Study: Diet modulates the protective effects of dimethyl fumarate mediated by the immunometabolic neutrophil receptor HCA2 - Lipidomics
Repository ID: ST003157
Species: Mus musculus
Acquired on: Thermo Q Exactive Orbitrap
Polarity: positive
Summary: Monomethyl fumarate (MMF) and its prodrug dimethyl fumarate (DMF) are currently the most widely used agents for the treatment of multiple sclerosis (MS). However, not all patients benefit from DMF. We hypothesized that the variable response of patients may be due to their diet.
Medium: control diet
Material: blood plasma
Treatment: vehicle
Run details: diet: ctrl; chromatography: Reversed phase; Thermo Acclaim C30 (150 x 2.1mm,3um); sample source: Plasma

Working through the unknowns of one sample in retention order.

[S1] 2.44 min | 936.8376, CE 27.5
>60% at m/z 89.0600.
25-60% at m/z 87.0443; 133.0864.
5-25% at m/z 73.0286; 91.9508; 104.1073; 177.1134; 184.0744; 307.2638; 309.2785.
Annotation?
Small ions: 104.1073 C5H14NO+, 89.0600 C4H9O2+, 87.0443 C4H7O2+, 73.0286 C3H5O2+. Often a marker: 89.0600 (polyethylene glycol unit); isomers are possible. The spectrum may be mixed.

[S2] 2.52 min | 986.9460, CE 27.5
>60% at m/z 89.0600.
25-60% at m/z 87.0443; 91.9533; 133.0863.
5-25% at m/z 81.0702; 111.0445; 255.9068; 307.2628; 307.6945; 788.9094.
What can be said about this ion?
Small ions: 89.0600 C4H9O2+, 87.0443 C4H7O2+, 81.0702 C6H9+. Often a marker: 89.0600 (polyethylene glycol unit); isomers are possible.

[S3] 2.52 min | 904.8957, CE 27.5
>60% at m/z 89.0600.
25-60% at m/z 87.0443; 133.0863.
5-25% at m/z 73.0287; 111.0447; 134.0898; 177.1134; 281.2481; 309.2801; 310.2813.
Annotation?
Small ions: 89.0600 C4H9O2+, 87.0443 C4H7O2+, 73.0287 C3H5O2+. Often a marker: 89.0600 (polyethylene glycol unit); isomers are possible. The spectrum may be mixed.

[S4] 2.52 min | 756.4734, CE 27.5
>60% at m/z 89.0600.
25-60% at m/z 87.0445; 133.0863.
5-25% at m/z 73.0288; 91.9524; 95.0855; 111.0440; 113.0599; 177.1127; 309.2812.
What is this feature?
Formula candidates: C36H70NO15+ 0.11. Small ions: 95.0855 C7H11+, 89.0600 C4H9O2+, 87.0445 C4H7O2+, 73.0288 C3H5O2+. Often a marker: 89.0600 (polyethylene glycol unit); isomers are possible.

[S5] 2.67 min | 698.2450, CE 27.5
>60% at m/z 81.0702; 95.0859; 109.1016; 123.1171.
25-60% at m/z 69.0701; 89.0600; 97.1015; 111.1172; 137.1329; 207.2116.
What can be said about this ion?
Formula candidates: C35H40NO14+ 0.12; C28H44NO19+ 0.11. Small ions: 137.1329 C10H17+, 123.1171 C9H15+, 111.1172 C8H15+, 109.1016 C8H13+, 97.1015 C7H13+, 95.0859 C7H11+, 89.0600 C4H9O2+, 81.0702 C6H9+, 69.0701 C5H9+. Often a marker: 89.0600 (polyethylene glycol unit); isomers are possible.

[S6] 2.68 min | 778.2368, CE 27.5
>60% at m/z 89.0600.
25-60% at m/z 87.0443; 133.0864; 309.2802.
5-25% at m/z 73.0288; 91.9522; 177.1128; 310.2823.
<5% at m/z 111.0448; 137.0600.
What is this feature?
Small ions: 89.0600 C4H9O2+, 87.0443 C4H7O2+, 73.0288 C3H5O2+. Often a marker: 89.0600 (polyethylene glycol unit); isomers are possible.

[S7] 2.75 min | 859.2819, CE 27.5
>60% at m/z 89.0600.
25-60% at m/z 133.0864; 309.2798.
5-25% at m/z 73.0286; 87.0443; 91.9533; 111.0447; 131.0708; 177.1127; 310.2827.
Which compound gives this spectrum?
Small ions: 89.0600 C4H9O2+, 87.0443 C4H7O2+, 73.0286 C3H5O2+. Often a marker: 89.0600 (polyethylene glycol unit); isomers are possible. The spectrum may be mixed.

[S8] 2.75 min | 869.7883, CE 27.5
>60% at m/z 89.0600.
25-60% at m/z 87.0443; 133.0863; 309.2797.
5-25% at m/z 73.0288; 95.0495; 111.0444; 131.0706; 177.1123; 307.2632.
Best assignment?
Small ions: 89.0600 C4H9O2+, 87.0443 C4H7O2+, 73.0288 C3H5O2+. Often a marker: 89.0600 (polyethylene glycol unit); isomers are possible. The spectrum may be mixed.
